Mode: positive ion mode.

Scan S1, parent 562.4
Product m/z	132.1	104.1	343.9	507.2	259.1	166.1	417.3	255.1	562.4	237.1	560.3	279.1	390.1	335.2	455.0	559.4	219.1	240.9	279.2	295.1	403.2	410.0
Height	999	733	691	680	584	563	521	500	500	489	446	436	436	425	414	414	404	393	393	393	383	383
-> Tentative composition C32H52NO7+. This spectrum alone may not be enough to confirm it. tR 6.5 min.

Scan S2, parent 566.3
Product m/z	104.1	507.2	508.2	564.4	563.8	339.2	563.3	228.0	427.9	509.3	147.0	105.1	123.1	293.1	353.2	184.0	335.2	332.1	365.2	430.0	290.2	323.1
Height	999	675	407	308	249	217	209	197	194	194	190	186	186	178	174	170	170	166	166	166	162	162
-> Tentative composition C28H50NNaO7P+. Another ion of the same compound would help confirm this. (p = 0.78). tR 6.5 min.

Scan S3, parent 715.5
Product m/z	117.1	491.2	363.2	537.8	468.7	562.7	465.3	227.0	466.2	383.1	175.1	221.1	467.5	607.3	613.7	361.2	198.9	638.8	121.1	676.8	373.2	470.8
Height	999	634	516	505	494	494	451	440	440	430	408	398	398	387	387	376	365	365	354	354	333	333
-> Tentative composition C36H75O13+. tR 6.1 min.

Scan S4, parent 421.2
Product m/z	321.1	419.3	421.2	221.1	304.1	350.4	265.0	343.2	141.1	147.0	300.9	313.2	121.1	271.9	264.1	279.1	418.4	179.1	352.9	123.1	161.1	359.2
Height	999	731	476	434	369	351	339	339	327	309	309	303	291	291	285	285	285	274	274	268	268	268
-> Tentatively Tri(butoxyethyl)phosphate, CCCCOCCOP(=O)(OCCOCCCC)OCCOCCCC (C18H39O7P, [M+Na]+). tR 6.8 min.

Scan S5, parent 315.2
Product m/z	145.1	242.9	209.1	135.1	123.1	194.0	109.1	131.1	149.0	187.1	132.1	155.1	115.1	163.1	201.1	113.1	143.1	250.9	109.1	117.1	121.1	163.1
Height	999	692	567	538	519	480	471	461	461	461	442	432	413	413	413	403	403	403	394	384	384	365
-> Tentative composition C21H31O2+. tR 7.3 min.

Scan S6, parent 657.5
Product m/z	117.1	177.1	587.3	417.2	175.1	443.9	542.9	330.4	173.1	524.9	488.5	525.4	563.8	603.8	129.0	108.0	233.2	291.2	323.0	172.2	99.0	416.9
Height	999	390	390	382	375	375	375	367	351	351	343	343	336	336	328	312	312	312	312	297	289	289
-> Tentative composition C33H69O12+. This spectrum alone may not be enough to confirm it. tR 5.8 min.

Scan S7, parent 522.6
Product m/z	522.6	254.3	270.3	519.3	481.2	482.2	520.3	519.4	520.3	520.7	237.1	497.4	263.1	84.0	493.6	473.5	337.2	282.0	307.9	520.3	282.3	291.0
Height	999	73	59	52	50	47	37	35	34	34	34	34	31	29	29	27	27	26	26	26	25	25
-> Tentative composition C36H76N+. tR 12.2 min.

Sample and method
Organisms in the study include: Acropora, Porites
Acquired on: maXis
Preparation in this study: Tissue discs extracted in 70% methanol/30% water; Bruker maXis qTOF, water-acetonitrile gradient with 0.1% formic acid, 0.5 ml/min, positive mode data-dependent MS/MS.
This injection: method: maXis qTOF positive mode; extract: 70% methanol; material: coral or algae tissue disc; transect sample: D; setting: Millennium island
Title: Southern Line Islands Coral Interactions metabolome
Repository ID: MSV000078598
